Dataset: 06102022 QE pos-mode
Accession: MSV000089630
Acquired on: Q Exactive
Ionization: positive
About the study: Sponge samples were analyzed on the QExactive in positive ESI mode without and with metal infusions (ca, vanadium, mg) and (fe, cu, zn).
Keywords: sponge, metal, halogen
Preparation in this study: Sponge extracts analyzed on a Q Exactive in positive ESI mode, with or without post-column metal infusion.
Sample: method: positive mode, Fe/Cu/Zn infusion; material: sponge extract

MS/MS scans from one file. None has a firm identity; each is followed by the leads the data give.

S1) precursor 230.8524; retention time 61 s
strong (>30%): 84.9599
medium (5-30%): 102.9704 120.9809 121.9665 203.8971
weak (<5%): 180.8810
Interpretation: Likely inorganic or metal-containing ion. (p = 0.65)

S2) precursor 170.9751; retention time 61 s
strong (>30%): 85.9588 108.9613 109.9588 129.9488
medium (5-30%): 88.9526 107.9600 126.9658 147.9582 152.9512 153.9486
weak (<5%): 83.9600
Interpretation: Likely inorganic or metal-containing ion. (p = 0.65)

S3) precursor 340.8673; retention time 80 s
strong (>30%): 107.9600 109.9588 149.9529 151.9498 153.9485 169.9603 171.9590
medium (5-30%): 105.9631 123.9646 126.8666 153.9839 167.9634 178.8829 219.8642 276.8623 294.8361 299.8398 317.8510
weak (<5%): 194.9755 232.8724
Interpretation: Likely inorganic or metal-containing ion. (p = 0.80)

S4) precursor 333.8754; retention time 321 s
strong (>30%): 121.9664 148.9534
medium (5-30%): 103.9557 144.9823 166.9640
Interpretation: Likely inorganic or metal-containing ion. (p = 0.80)

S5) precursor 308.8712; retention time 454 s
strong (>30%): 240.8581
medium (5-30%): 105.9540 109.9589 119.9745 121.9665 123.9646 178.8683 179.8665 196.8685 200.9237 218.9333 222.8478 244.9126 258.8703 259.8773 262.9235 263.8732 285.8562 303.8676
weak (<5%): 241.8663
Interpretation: Likely inorganic or metal-containing ion. (p = 0.80)

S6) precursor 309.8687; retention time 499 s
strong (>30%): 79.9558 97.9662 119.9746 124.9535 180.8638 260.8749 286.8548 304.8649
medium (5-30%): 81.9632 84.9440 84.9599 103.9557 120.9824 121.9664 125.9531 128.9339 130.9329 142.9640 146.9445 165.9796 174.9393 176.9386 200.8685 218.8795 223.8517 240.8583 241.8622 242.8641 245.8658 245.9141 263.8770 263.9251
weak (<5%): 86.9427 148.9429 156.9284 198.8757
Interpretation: Likely inorganic or metal-containing ion. (p = 0.80)

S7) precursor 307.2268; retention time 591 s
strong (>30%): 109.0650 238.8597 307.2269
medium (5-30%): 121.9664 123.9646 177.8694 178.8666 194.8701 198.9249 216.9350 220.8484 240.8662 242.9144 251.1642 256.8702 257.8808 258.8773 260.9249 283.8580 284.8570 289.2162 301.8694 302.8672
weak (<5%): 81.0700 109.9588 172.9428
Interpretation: Tentative composition C19H31O3+. Much of the strong signal is not assigned to this ion.

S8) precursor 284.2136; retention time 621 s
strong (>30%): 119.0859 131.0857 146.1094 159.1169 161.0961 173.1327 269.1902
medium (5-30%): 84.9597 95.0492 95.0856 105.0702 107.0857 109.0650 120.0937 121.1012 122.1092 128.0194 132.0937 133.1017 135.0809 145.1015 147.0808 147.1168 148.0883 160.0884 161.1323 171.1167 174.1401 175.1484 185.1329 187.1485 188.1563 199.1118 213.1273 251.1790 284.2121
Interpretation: No confident formula. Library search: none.

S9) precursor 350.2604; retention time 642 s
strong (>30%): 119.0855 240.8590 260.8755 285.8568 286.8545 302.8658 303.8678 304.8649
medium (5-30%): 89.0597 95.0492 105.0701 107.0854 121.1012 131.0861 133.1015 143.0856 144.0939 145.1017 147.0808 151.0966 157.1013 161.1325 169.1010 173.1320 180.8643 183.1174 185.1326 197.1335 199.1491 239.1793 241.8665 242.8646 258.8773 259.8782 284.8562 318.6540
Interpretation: No confident formula. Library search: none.

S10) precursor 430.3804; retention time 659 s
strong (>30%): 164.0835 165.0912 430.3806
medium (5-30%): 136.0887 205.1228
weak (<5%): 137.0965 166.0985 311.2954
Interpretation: Tentative formulas, best first: C25H53NO2P+ 0.13. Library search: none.

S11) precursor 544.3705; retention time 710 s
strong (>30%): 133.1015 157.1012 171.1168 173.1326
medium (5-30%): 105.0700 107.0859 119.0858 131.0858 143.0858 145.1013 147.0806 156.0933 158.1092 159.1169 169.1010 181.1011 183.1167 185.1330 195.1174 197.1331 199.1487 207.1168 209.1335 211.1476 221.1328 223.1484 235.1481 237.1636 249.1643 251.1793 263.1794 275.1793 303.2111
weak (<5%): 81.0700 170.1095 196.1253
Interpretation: No confident formula. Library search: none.

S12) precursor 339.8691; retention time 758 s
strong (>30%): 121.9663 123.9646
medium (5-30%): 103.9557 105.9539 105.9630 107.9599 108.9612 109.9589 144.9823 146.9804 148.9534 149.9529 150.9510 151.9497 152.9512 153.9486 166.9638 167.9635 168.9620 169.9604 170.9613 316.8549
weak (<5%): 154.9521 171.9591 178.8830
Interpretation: Likely inorganic or metal-containing ion. (p = 0.65)

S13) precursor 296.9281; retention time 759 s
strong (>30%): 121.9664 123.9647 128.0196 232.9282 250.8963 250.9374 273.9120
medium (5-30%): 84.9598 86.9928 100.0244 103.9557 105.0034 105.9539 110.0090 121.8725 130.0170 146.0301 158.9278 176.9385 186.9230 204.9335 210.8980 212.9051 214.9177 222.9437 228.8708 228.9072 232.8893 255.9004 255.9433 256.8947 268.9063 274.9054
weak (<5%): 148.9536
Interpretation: Likely inorganic or metal-containing ion. (p = 0.65)
